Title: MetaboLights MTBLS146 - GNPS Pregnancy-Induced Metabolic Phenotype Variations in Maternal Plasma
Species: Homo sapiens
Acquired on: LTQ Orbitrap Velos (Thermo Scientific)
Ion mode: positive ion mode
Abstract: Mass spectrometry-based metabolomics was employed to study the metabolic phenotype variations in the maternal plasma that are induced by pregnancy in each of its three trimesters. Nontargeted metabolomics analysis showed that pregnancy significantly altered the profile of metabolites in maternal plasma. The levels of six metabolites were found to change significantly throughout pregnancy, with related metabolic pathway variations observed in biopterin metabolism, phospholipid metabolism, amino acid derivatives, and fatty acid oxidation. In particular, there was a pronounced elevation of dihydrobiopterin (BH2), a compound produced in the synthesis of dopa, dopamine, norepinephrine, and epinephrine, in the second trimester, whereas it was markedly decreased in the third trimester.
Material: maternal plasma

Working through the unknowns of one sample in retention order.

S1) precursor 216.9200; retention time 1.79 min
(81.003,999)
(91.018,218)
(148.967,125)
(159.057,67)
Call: Reads as inorganic or metal-containing ion. This scan alone may not settle the call.

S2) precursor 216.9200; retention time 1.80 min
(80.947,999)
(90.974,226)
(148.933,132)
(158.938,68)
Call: Reads as inorganic or metal-containing ion.

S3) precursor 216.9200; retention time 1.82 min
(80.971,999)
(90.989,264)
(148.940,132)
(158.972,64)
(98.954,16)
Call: Reads as inorganic or metal-containing ion.

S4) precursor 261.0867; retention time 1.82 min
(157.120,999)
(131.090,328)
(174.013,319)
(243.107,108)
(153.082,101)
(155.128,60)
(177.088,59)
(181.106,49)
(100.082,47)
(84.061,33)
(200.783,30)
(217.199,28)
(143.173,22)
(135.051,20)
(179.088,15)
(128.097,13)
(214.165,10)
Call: Composition C8H18N2NaO4S+; not identified further. This scan alone may not settle the call.

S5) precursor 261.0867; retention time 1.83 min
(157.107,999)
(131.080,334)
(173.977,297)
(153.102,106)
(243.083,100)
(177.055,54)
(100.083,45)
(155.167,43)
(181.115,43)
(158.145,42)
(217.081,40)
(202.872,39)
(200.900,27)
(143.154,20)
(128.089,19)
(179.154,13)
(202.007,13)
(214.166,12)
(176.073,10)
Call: Composition C8H18N2NaO4S+; not identified further. This scan alone may not settle the call.

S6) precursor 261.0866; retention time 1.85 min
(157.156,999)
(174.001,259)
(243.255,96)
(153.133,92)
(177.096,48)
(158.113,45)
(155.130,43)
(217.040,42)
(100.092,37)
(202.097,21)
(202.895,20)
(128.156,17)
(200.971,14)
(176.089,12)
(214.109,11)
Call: Composition C8H18N2NaO4S+; not identified further. This scan alone may not settle the call. Some main peaks are unassigned, so the spectrum may be mixed.

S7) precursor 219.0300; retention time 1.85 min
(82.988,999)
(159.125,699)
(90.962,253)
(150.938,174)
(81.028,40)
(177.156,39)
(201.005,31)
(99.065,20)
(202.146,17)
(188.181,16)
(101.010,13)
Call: Reads as inorganic or metal-containing ion. This scan alone may not settle the call.

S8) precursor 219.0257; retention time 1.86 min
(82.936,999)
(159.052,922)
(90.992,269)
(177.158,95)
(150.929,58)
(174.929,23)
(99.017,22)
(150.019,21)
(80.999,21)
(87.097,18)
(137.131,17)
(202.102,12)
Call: Reads as inorganic or metal-containing ion. This scan alone may not settle the call.

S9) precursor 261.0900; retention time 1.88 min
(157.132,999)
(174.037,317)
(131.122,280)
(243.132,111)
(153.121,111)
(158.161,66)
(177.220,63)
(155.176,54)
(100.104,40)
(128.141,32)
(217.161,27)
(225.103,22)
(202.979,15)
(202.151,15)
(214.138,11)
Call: Ion formula probably C8H18N2NaO4S+. This scan alone may not settle the call.

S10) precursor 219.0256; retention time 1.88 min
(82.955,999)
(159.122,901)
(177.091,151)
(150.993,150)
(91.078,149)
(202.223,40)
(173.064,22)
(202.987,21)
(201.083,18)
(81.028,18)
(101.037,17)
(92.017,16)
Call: Reads as inorganic or metal-containing ion. This scan alone may not settle the call.

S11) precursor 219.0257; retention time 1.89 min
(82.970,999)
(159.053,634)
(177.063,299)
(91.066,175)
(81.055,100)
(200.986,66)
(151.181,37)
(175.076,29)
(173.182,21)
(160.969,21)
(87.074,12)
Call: Reads as inorganic or metal-containing ion. This scan alone may not settle the call.

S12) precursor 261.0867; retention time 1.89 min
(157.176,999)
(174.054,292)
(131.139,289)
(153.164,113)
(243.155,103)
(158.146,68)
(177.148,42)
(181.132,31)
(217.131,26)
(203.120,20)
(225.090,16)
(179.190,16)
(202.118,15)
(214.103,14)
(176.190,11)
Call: Composition C8H18N2NaO4S+; not identified further. This scan alone may not settle the call. Some main peaks are unassigned, so the spectrum may be mixed.

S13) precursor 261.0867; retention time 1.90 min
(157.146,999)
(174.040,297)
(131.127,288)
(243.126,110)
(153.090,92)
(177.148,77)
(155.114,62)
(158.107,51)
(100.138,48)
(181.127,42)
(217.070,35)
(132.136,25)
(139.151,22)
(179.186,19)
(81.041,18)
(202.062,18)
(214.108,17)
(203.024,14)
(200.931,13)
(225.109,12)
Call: Composition C8H18N2NaO4S+; not identified further. This scan alone may not settle the call. Some main peaks are unassigned, so the spectrum may be mixed.

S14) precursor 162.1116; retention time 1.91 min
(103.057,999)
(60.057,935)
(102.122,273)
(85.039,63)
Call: Ion formula probably C7H16NO3+. This scan alone may not settle the call. Some main peaks are unassigned, so the spectrum may be mixed.

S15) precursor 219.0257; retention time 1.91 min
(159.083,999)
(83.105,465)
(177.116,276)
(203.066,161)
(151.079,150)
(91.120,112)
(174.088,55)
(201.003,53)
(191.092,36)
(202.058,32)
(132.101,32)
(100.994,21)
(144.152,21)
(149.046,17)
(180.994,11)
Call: Reads as inorganic or metal-containing ion. This scan alone may not settle the call.

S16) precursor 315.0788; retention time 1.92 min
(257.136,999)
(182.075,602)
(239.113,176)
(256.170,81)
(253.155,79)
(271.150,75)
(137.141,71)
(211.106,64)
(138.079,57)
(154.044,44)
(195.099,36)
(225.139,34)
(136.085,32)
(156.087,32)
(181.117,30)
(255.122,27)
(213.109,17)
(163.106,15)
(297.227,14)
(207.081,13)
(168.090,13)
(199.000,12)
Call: Ion formula probably C10H16N2NaO8+. This scan alone may not settle the call. Some main peaks are unassigned, so the spectrum may be mixed.

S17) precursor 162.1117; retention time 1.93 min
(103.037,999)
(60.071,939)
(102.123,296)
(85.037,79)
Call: Ion formula probably C7H16NO3+. This scan alone may not settle the call. Some main peaks are unassigned, so the spectrum may be mixed.

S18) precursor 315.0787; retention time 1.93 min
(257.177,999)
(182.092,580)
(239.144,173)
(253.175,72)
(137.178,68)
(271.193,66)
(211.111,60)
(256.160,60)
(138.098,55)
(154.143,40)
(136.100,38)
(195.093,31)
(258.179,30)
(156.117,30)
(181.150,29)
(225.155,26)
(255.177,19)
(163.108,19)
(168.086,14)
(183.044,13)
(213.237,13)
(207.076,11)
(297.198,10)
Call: Ion formula probably C10H16N2NaO8+. This scan alone may not settle the call. Some main peaks are unassigned, so the spectrum may be mixed.

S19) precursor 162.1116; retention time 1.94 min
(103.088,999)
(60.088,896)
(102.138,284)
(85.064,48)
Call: Composition C7H16NO3+; not identified further. This scan alone may not settle the call. Some main peaks are unassigned, so the spectrum may be mixed.
